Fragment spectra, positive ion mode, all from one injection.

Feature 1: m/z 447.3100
95.0856 (29%) C7H11+
97.0648 (45%) C6H9O+
97.1011 (32%) C7H13+
143.0858 (28%) C11H11+
145.1010 (35%) C11H13+
236.2371 (39%)
267.1736 (39%)
268.1825 (33%) C19H24O+•
393.2783 (93%) C27H37O2+ loss of 3 H2O
411.2906 (100%) C27H39O3+ loss of 2 H2O
ID: Likely formula C27H42O5 ([M+H]+, ion C27H43O5+). tR 5.3 min.
Ranked candidates for C27H42O5 [M+H]+: 7alpha,12alpha-dihydroxy-3-oxocholest-4-en-27-oic acid, CC(CCCC(C)C1CCC2C3C(O)CC4=CC(=O)CCC4(C)C3CC(O)C12C)C(=O)O, p=0.35; CC(CCC(O)C(C)C(=O)O)C1CCC2C3C(O)CC4=CC(=O)CCC4(C)C3CCC12C, p=0.07; not listed, p=0.58

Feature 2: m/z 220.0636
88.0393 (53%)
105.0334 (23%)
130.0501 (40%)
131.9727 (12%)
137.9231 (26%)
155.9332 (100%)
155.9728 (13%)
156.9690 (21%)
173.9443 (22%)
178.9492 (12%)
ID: Tentative composition C8H14NO4S+. The call may need more than this one scan. Some main peaks are unassigned, so the spectrum may be mixed. tR 7.6 min.

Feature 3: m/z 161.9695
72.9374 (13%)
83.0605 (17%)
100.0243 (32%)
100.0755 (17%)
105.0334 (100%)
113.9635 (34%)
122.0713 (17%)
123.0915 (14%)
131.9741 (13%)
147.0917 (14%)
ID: No annotation. tR 7.7 min.

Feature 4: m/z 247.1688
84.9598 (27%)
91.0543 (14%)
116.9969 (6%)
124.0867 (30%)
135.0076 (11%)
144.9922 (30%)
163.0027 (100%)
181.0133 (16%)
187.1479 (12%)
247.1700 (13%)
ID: The ion is C16H23O2+. A better scan would help confirm this. Some main peaks are unassigned, so the spectrum may be mixed. tR 5.4 min.

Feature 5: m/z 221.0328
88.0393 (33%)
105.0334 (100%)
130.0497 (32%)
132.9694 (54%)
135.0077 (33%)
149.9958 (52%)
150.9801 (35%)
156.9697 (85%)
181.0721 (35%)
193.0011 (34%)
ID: Precursor loses C2H4 to 193.0011. By mass alone: 130.0497 C5H8NO3+, 88.0393 C3H6NO2+. tR 6.0 min.

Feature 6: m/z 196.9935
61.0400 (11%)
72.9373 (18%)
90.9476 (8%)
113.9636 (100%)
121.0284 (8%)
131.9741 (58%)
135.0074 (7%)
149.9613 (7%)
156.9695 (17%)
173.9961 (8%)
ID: Likely inorganic or metal-containing ion. tR 5.4 min.

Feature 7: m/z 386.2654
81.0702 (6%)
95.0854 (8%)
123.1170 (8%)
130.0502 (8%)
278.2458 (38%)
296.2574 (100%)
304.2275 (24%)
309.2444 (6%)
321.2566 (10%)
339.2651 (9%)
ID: By mass alone: 130.0502 C5H8NO3+, 123.1170 C9H15+, 95.0854 C7H11+, 81.0702 C6H9+. tR 5.5 min.

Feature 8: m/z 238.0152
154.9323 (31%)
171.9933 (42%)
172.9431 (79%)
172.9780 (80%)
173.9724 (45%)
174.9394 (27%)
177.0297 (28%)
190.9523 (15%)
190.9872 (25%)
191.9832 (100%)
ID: Likely inorganic or metal-containing ion. tR 7.5 min.

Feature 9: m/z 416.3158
76.0395 (53%) C2H6NO2+
81.0700 (11%) C6H9+
85.0649 (10%) C5H9O+
109.1013 (11%) C8H13+
119.0855 (100%) C9H11+
120.0888 (9%)
123.1173 (9%) C9H15+
323.2721 (26%) C24H35+ loss of C2H7NO3
341.2823 (7%) C24H37O+ loss of C2H5NO2
416.3197 (12%) C26H42NO3+ precursor
ID: Likely Glycolithocholic acid, CC(CCC(=O)NCC(=O)O)C1CCC2C3CCC4CC(O)CCC4(C)C3CCC12C (C26H43NO4, [M+H-H2O]+). Class: Steroids and steroid derivatives. tR 5.6 min.
Ranked candidates for C26H43NO4 [M+H-H2O]+: Glycolithocholic acid, CC(CCC(=O)NCC(=O)O)C1CCC2C3CCC4CC(O)CCC4(C)C3CCC12C, p=0.81; not listed, p=0.19

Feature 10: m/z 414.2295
76.0216 (9%) C2H6NS+
81.0700 (26%) C6H9+
84.0445 (26%) C4H6NO+
93.0700 (12%) C7H9+
95.0852 (10%) C7H11+
118.0319 (34%) C4H8NOS+
119.0855 (16%) C9H11+
130.0498 (100%) C5H8NO3+
146.0268 (27%) C5H8NO2S+
364.3680 (9%)
ID: Tentative composition C21H36NO5S+. tR 6.0 min.

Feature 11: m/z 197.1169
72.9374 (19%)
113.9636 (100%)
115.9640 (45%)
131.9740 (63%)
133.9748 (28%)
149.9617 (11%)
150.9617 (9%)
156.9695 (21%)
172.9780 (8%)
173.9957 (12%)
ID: Tentative composition C11H17O3+. Some main peaks are unassigned, so the spectrum may be mixed. tR 7.1 min.

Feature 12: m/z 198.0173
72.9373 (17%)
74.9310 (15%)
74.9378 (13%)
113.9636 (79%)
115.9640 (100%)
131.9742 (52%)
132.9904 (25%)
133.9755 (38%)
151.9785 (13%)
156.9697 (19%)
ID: Likely inorganic or metal-containing ion. tR 6.7 min.

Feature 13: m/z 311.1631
85.0285 (43%) C4H5O2+
131.0491 (50%) C9H7O+
133.0646 (7%) C9H9O+
161.0597 (69%) C10H9O2+
163.0025 (7%)
223.1119 (7%) C16H15O+ loss of C4H8O2
239.1067 (52%) C16H15O2+ loss of C4H8O
251.1054 (7%) C17H15O2+ loss of C3H8O
293.1534 (29%) C20H21O2+ loss of H2O
311.1632 (100%) C20H23O3+ precursor
ID: Tentative composition C20H23O3+. tR 5.5 min.

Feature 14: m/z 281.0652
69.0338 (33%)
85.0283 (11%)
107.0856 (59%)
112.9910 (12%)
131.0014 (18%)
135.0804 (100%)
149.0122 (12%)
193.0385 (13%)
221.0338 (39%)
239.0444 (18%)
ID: By mass alone: 135.0804 C9H11O+, 107.0856 C8H11+, 85.0283 C4H5O2+, 69.0338 C4H5O+. tR 5.5 min.

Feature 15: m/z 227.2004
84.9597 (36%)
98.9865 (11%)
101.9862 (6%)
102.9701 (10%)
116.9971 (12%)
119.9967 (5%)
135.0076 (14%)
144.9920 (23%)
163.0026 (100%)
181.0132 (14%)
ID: Tentative composition C14H27O2+. The call may need more than this one scan. Some main peaks are unassigned, so the spectrum may be mixed. tR 5.8 min.

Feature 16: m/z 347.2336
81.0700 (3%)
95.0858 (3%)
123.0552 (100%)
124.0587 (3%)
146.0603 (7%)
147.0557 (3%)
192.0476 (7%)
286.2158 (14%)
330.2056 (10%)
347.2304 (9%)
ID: Ranked ion formulas (unconfirmed): C20H31N2O3+, score 0.81. The first would be C20H30N2O3 as [M+H]+. If C20H31N2O3+: peaks explained: 330.2056 C20H28NO3+, 286.2158 C19H28NO+, 146.0603 C9H8NO+, 123.0552 C6H7N2O+. tR 5.5 min.

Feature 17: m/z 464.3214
55.0545 (10%) C4H7+
81.0699 (43%) C6H9+
83.0855 (46%) C6H11+
95.0854 (64%) C7H11+
97.1012 (34%) C7H13+
109.1012 (67%) C8H13+
123.1165 (41%) C9H15+
126.0221 (25%)
235.2418 (40%) C17H31+
253.2524 (100%) C17H33O+
ID: Tentative composition C23H46NO8+. tR 5.6 min.

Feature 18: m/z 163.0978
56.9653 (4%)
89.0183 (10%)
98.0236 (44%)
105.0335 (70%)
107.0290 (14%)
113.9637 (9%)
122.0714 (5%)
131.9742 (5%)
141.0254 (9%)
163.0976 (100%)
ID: Tentative composition C8H11N4+. A better scan would help confirm this. tR 7.3 min.

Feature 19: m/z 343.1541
77.9162 (5%)
85.0284 (6%) C4H5O2+
105.0335 (83%) C7H5O+
152.9743 (10%)
163.0755 (100%) C10H11O2+
195.8565 (6%)
211.2307 (7%)
296.2687 (6%)
298.7043 (6%)
ID: [M+H]+ of C20H22O5; best candidate, uncertain: Di(propylene glycol) dibenzoate, CC(COCC(C)OC(=O)c1ccccc1)OC(=O)c1ccccc1. tR 6.0 min.
Ranked candidates for C20H22O5 [M+H]+: Di(propylene glycol) dibenzoate, CC(COCC(C)OC(=O)c1ccccc1)OC(=O)c1ccccc1, p=0.57; 2-(2-benzoyloxypropoxy)propyl benzoate, CC(COC(=O)c1ccccc1)OCC(C)OC(=O)c1ccccc1, p=0.20; 3-(3-benzoyloxypropoxy)propyl benzoate, O=C(OCCCOCCCOC(=O)c1ccccc1)c1ccccc1, p=0.10; 3-(2-benzoyloxypropoxy)propyl benzoate, CC(COCCCOC(=O)c1ccccc1)OC(=O)c1ccccc1, p=0.06; not listed, p=0.07

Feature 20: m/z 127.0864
59.0608 (34%) C2H7N2+ loss of C4H4O
81.0700 (28%)
82.0651 (40%) C5H8N+ loss of CH3NO
83.0129 (34%)
84.0807 (33%) C5H10N+ loss of HNCO
84.9597 (60%)
85.0760 (39%) C4H9N2+ loss of C2H2O
86.0600 (42%) C4H8NO+ loss of C2H3N
108.0445 (34%)
127.0864 (100%) C6H11N2O+ precursor
ID: The ion is C6H11N2O+. tR 6.8 min.

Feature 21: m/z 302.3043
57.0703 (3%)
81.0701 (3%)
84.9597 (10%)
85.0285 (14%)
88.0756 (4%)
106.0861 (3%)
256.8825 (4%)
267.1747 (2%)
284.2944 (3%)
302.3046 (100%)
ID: Tentative composition C18H40NO2+. tR 5.6 min.

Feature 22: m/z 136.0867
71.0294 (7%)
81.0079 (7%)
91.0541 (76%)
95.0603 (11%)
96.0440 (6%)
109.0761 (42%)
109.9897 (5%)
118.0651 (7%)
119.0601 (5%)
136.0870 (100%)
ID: The ion is C7H10N3+. A better scan would help confirm this. tR 6.5 min.

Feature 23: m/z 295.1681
57.0703 (55%) C4H9+
64.9127 (5%)
80.0847 (5%)
131.0489 (30%) C9H7O+
161.0598 (57%) C10H9O2+
161.0959 (11%) C11H13O+
239.1071 (70%) C16H15O2+ loss of C4H8
259.9455 (7%)
295.1685 (100%) C20H23O2+ precursor
ID: Likely formula C20H22O2 ([M+H]+, ion C20H23O2+). tR 7.0 min.
Ranked candidates for C20H22O2 [M+H]+: 1-(4-tert-butylphenyl)-3-(4-methoxyphenyl)prop-2-en-1-one, COc1ccc(C=CC(=O)c2ccc(C(C)(C)C)cc2)cc1, p=0.53; 1-(4-tert-butylphenyl)-3-(3-methoxyphenyl)prop-2-en-1-one, COc1cccc(C=CC(=O)c2ccc(C(C)(C)C)cc2)c1, p=0.04; not listed, p=0.43

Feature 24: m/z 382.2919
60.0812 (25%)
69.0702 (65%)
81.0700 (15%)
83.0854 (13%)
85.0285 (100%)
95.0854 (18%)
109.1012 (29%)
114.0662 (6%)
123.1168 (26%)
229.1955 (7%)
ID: By mass alone: 123.1168 C9H15+, 114.0662 C4H8N3O+, 109.1012 C8H13+, 95.0854 C7H11+, 85.0285 C4H5O2+, 83.0854 C6H11+, 81.0700 C6H9+, 69.0702 C5H9+, 60.0812 C3H10N+. tR 5.3 min.

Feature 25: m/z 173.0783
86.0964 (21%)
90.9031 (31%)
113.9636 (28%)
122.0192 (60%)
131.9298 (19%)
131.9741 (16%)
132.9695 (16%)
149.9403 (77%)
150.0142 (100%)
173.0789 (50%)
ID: Unassigned. tR 5.4 min.

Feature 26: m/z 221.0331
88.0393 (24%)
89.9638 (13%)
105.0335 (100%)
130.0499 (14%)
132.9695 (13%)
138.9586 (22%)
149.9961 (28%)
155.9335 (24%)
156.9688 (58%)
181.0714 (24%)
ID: By mass alone: 130.0499 C5H8NO3+, 88.0393 C3H6NO2+. tR 6.8 min.

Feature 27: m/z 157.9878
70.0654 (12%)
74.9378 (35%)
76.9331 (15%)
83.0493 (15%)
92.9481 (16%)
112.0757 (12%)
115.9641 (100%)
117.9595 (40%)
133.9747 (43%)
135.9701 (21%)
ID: Likely inorganic or metal-containing ion. tR 7.4 min.

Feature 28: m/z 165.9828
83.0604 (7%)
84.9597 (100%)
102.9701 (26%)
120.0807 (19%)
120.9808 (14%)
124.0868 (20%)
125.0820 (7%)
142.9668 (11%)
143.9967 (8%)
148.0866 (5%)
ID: Likely inorganic or metal-containing ion. A better scan would help confirm this. tR 6.8 min.

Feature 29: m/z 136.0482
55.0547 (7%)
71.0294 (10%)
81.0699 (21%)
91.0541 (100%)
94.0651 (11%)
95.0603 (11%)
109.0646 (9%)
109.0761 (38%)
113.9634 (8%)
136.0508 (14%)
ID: By mass alone: 81.0699 C6H9+. tR 5.6 min.

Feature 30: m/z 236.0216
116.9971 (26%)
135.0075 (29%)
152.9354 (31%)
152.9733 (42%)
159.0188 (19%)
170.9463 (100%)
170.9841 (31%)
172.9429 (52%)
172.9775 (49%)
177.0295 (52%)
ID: Likely inorganic or metal-containing ion. tR 7.5 min.

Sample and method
Sample origin: Homo sapiens
Instrument: Q Exactive
This injection: material: urine; method: C18 RP-UHPLC, positive mode, Q Exactive
Study: IIN - Seed Urine Data
